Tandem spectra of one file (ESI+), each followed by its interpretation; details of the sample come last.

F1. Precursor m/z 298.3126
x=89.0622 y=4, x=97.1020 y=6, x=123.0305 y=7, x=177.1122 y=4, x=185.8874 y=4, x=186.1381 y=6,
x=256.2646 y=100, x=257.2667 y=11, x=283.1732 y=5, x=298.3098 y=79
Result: Ion formula C19H40NO+; adduct and structure open. A better scan would help confirm this. Retention 7.9 min.

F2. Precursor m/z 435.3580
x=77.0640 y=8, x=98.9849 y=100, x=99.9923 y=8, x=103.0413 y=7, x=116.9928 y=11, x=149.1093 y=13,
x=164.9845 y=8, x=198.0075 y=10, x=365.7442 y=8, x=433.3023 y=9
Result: [M+H]+ of C24H51O4P; a weak lead is Tris(2-ethylhexyl)phosphate, CCCCC(CC)COP(=O)(OCC(CC)CCCC)OCC(CC)CCCC or something close to it. Class: Organic phosphoric acids and derivatives. Retention 7.9 min.
Candidates for C24H51O4P [M+H]+, with the chance of each: Tris(2-ethylhexyl)phosphate, CCCCC(CC)COP(=O)(OCC(CC)CCCC)OCC(CC)CCCC: 0.34 | didodecyl hydrogen phosphate, CCCCCCCCCCCCOP(=O)(O)OCCCCCCCCCCCC: 0.03 | not listed: 0.63
Peaks: m/z 98.9849 H4O4P+

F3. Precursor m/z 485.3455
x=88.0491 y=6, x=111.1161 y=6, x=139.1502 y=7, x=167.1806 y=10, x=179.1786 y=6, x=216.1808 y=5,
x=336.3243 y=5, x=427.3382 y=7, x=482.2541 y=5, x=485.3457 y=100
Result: Tentative composition C27H49O7+. A better scan would help confirm this. Retention 7.6 min.

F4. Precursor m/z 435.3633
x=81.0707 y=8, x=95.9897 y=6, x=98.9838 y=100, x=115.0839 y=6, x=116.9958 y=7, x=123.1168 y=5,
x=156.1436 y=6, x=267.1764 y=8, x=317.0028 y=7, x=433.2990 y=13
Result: By mass alone: 123.1168 C9H15+, 81.0707 C6H9+. Formula: undetermined. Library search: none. Retention 7.9 min.

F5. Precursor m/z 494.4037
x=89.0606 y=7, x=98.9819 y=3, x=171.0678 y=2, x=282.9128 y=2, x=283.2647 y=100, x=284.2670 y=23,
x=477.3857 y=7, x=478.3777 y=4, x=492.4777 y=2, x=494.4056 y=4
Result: Ion formula C26H56NO7+; adduct and structure open. Some main peaks are unassigned, so the spectrum may be mixed. Retention 7.6 min.

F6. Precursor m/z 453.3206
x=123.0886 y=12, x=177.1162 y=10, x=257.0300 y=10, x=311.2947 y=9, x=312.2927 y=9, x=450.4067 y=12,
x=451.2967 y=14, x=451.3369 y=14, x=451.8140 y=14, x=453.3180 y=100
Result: Tentative composition C26H45O6+. A better scan would help confirm this. Retention 8.0 min.

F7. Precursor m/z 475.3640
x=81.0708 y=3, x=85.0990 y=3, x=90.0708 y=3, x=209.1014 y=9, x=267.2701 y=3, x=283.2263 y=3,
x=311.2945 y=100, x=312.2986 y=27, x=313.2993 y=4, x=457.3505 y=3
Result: [M+H]+ of C26H50O7; a weak lead is 2-[2-[2-(2-octadecanoyloxyethoxy)ethoxy]ethoxy]acetic acid, CCCCCCCCCCCCCCCCCC(=O)OCCOCCOCCOCC(=O)O or something close to it. Retention 8.1 min.
Candidates for C26H50O7 [M+H]+, with the chance of each: 2-[2-[2-(2-octadecanoyloxyethoxy)ethoxy]ethoxy]acetic acid, CCCCCCCCCCCCCCCCCC(=O)OCCOCCOCCOCC(=O)O: 0.66 | not listed: 0.34
Peaks: m/z 209.1014 C8H17O6+ | m/z 311.2945 C20H39O2+

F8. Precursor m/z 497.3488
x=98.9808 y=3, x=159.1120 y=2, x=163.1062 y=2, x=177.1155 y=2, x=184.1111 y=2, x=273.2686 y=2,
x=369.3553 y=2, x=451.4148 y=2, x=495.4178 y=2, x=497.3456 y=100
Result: Tentative composition C28H49O7+. A better scan would help confirm this. Retention 8.1 min.

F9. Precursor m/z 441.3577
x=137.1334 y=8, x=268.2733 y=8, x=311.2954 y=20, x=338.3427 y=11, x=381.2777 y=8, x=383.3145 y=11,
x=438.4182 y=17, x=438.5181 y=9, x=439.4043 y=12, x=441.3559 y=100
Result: Tentative composition C26H49O5+. A better scan would help confirm this. Retention 8.0 min.

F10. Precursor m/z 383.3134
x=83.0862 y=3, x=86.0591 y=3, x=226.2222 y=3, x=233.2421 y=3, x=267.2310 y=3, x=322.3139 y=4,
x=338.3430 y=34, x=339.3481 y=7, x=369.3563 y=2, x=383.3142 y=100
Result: Ion formula C21H44NaO4+; adduct and structure open. Another ion of the same compound would help confirm this. Retention 7.7 min.

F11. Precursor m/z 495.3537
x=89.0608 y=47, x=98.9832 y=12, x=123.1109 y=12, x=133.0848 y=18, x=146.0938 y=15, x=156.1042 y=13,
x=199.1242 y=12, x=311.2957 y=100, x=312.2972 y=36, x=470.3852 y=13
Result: Tentative composition C24H52N2O6P+. A better scan would help confirm this. Retention 7.9 min.
Peaks: m/z 98.9832 H4O4P+ | m/z 311.2957 C20H39O2+

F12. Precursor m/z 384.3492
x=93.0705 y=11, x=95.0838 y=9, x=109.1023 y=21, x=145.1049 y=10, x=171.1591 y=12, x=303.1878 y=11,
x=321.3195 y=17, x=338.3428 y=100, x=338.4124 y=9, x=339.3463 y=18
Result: Likely formula C23H45NO3 ([M+H]+, ion C23H46NO3+). A better scan would help confirm this. Retention 7.7 min.
Candidates for C23H45NO3 [M+H]+, with the chance of each: 5-(octadecylamino)-5-oxopentanoic acid, CCCCCCCCCCCCCCCCCCNC(=O)CCCC(=O)O: 0.27 | not listed: 0.73
Peaks: m/z 93.0705 C7H9+ | m/z 338.3428 C22H44NO+ (CH2O2 lost)

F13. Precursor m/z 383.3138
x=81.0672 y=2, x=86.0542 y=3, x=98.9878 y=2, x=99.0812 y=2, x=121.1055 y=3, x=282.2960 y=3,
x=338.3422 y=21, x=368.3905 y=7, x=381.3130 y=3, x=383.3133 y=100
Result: Ion formula C21H44NaO4+; adduct and structure open. Another ion of the same compound would help confirm this. Retention 7.7 min.

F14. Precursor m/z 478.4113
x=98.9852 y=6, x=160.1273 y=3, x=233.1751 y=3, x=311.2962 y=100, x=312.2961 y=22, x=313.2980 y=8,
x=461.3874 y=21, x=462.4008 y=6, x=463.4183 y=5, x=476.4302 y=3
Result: Ion formula C26H56NO6+; adduct and structure open. Some main peaks are unassigned, so the spectrum may be mixed. Retention 8.2 min.

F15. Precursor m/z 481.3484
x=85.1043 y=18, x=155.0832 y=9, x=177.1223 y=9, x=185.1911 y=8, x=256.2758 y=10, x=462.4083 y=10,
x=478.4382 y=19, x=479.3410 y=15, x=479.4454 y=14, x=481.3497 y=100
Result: Tentative composition C26H50NaO6+. Another ion of the same compound would help confirm this. Retention 7.7 min.

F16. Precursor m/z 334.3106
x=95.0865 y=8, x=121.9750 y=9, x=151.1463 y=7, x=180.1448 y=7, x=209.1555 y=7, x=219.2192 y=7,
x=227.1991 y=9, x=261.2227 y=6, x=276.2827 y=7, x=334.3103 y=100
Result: Tentative composition C22H40NO+. A better scan would help confirm this. Retention 7.7 min.

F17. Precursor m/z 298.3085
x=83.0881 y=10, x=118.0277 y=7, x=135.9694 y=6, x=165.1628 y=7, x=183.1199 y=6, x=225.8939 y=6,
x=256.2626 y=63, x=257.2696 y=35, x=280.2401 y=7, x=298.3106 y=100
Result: Likely formula C19H39NO ([M+H]+, ion C19H40NO+). Class: Fatty Acyls. A better scan would help confirm this. Retention 8.0 min.
Candidates for C19H39NO [M+H]+, with the chance of each: Hexadecanoic acid propylamide, CCCCCCCCCCCCCCCC(=O)NCCC: 0.20 | N,N-dimethylheptadecanamide, CCCCCCCCCCCCCCCCC(=O)N(C)C: 0.10 | not listed: 0.70
Peaks: m/z 256.2626 C16H34NO+ (C3H6 lost) | m/z 298.3106 C19H40NO+ (precursor)

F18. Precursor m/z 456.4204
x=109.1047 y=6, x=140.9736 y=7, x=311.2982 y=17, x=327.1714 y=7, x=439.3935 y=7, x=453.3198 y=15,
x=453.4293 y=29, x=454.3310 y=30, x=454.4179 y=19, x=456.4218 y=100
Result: Losses from the precursor: NH3 to 439.3935. Formula: undetermined. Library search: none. Retention 8.1 min.

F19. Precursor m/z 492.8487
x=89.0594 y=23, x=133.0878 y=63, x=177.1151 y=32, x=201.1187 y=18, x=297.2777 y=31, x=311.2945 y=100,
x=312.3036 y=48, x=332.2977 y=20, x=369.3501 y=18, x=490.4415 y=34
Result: By mass alone: 89.0594 C4H9O2+. Commonly read as 89.0594 (polyethylene glycol unit), though other structures fit. Formula: undetermined. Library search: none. Retention 7.9 min.

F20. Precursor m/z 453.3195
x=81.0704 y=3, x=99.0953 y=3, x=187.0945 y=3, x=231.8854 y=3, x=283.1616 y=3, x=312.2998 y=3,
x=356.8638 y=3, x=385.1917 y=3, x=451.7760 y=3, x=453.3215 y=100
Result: Tentative composition C26H45O6+. A better scan would help confirm this. Retention 8.0 min.

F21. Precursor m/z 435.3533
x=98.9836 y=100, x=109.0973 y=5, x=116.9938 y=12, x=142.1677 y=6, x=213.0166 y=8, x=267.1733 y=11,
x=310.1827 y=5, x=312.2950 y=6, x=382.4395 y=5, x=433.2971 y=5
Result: Tentative composition C24H48N2NaO3+. A better scan would help confirm this. Retention 8.0 min.
Candidates for C24H48N2O3 [M+Na]+, with the chance of each: 2-amino-6-(octadecanoylamino)hexanoic acid, CCCCCCCCCCCCCCCCCC(=O)NCCCCC(N)C(=O)O: 0.34 | not listed: 0.66

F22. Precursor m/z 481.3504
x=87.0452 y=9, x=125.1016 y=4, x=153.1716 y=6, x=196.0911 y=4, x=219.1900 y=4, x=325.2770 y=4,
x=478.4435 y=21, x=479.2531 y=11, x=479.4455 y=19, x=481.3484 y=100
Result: Tentative composition C26H50NaO6+. Another ion of the same compound would help confirm this. Retention 7.7 min.

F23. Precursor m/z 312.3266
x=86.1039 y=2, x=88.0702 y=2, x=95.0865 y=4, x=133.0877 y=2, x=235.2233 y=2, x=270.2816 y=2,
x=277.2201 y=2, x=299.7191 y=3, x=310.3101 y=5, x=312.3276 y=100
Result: Tentative composition C20H42NO+. Retention 8.1 min.

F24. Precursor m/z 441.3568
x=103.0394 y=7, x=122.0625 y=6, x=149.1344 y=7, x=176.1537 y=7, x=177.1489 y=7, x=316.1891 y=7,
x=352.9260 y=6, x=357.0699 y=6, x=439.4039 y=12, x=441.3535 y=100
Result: Tentative composition C26H49O5+. A better scan would help confirm this. Retention 8.0 min.

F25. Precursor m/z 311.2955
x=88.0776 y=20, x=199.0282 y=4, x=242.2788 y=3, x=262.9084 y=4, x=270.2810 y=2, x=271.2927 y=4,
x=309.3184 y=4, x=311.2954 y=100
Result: Ion formula C20H39O2+; adduct and structure open. A better scan would help confirm this. Retention 8.0 min.

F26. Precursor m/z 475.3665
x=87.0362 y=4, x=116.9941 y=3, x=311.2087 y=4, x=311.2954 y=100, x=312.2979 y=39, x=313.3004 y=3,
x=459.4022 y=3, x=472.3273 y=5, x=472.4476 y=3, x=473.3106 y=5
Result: [M+H]+ of C26H50O7; a weak lead is 2-[2-[2-(2-octadecanoyloxyethoxy)ethoxy]ethoxy]acetic acid, CCCCCCCCCCCCCCCCCC(=O)OCCOCCOCCOCC(=O)O or something close to it. Retention 8.1 min.
Candidates for C26H50O7 [M+H]+, with the chance of each: 2-[2-[2-(2-octadecanoyloxyethoxy)ethoxy]ethoxy]acetic acid, CCCCCCCCCCCCCCCCCC(=O)OCCOCCOCCOCC(=O)O: 0.66 | not listed: 0.34
Peaks: m/z 311.2954 C20H39O2+

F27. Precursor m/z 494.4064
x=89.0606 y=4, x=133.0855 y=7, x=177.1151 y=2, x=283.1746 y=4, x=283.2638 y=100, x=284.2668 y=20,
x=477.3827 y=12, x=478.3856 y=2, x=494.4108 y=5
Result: Ion formula C26H56NO7+; adduct and structure open. Some main peaks are unassigned, so the spectrum may be mixed. Retention 7.6 min.

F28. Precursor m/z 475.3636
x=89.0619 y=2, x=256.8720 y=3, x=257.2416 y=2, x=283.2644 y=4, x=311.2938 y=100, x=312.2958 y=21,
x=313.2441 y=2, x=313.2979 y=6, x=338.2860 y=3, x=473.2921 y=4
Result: Tentative composition C26H51O7+. A better scan would help confirm this. Retention 8.0 min.
Peaks: m/z 283.2644 C18H35O2+ | m/z 311.2938 C20H39O2+

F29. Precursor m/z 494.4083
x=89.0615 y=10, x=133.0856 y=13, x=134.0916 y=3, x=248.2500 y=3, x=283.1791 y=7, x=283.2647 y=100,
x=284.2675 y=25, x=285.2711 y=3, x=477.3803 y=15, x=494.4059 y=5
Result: Ion formula C26H56NO7+; adduct and structure open. Some main peaks are unassigned, so the spectrum may be mixed. Retention 7.6 min.

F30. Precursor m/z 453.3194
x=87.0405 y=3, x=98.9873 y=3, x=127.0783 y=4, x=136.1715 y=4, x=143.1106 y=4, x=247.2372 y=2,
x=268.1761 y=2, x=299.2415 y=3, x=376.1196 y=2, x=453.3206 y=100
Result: Tentative composition C24H46NaO6+. A better scan would help confirm this. Retention 8.1 min.

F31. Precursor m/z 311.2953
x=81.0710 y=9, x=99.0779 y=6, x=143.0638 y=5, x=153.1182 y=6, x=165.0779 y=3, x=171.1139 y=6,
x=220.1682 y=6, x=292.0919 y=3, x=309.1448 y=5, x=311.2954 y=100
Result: Tentative composition C20H39O2+. Retention 8.0 min.

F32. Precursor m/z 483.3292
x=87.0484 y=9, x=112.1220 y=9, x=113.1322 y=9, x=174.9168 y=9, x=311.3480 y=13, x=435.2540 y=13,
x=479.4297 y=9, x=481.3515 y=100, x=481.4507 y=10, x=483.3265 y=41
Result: By mass alone: 113.1322 C8H17+. Formula: undetermined. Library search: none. Retention 7.8 min.

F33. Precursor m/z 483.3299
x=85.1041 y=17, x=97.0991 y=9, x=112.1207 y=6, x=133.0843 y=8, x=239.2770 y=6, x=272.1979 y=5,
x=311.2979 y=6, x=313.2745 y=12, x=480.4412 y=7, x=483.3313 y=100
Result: Tentative composition C25H48NaO7+. Another ion of the same compound would help confirm this. Retention 8.0 min.

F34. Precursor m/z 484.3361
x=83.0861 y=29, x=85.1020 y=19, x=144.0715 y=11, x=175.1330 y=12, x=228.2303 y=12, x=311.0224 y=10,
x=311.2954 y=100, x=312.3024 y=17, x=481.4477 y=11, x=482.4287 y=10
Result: By mass alone: 85.1020 C6H13+, 83.0861 C6H11+. Formula: undetermined. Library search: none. Retention 7.9 min.

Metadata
Sample origin: Homo sapiens
Mass spectrometer: maXis
Study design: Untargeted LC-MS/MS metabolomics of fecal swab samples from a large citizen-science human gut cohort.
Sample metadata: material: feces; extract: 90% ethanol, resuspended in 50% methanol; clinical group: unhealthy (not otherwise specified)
Title: AmericanGut3K dataset
Tags: Fecal
